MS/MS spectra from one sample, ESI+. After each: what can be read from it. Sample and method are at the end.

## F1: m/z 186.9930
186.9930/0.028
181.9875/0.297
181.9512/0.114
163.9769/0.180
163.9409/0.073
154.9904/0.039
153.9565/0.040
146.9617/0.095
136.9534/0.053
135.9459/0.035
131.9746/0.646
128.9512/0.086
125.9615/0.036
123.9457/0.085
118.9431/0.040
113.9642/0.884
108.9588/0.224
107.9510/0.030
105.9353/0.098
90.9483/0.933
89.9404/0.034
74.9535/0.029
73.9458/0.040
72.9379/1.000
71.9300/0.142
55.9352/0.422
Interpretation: Likely inorganic or metal-containing ion. RT = 15.7 min

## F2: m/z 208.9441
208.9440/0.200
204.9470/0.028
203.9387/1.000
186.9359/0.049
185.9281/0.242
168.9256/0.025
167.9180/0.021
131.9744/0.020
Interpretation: Likely inorganic or metal-containing ion. RT = 15.7 min

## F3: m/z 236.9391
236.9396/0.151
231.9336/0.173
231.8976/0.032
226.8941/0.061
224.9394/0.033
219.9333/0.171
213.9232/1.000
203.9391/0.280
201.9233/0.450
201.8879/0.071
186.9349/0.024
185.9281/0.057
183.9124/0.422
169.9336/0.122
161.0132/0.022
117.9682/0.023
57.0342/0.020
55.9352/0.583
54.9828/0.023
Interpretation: Likely inorganic or metal-containing ion. RT = 15.7 min

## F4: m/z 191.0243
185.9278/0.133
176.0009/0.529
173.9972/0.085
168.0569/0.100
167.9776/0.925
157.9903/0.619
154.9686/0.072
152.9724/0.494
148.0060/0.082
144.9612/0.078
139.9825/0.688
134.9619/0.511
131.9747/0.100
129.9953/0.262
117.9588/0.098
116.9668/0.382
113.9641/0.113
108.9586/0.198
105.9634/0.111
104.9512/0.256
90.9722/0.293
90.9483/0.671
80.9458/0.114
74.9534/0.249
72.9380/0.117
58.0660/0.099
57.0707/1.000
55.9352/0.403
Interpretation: Likely inorganic or metal-containing ion. RT = 15.7 min

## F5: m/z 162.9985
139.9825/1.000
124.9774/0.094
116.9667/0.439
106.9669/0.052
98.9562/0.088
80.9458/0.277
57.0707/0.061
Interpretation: Likely inorganic or metal-containing ion. RT = 15.7 min

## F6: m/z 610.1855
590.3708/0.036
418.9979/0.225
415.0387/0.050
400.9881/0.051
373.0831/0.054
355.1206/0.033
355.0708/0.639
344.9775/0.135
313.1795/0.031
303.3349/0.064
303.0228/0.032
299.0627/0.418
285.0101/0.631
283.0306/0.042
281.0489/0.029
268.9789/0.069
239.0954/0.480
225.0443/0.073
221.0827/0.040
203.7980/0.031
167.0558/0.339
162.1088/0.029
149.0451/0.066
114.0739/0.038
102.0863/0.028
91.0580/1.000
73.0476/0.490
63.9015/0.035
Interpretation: Likely siloxane background ion. RT = 15.8 min

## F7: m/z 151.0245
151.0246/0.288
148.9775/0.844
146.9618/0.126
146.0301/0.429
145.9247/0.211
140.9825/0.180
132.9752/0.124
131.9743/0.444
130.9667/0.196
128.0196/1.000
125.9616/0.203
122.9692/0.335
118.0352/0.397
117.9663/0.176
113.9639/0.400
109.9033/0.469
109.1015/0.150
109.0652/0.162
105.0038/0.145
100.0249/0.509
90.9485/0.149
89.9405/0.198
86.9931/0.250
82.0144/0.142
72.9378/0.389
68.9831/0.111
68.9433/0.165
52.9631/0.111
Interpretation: Likely inorganic or metal-containing ion. RT = 15.8 min

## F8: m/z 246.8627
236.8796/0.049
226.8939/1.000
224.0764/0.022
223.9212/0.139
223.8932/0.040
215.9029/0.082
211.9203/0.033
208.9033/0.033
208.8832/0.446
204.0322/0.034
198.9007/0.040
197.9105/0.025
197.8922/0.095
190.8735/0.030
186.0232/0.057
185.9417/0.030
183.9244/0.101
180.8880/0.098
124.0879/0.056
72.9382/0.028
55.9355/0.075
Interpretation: Likely inorganic or metal-containing ion. RT = 15.8 min

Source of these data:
Acquired on: Q Exactive HF
Study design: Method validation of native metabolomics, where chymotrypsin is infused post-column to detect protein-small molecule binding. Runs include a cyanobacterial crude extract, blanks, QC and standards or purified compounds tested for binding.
Run details: run type: standard
Data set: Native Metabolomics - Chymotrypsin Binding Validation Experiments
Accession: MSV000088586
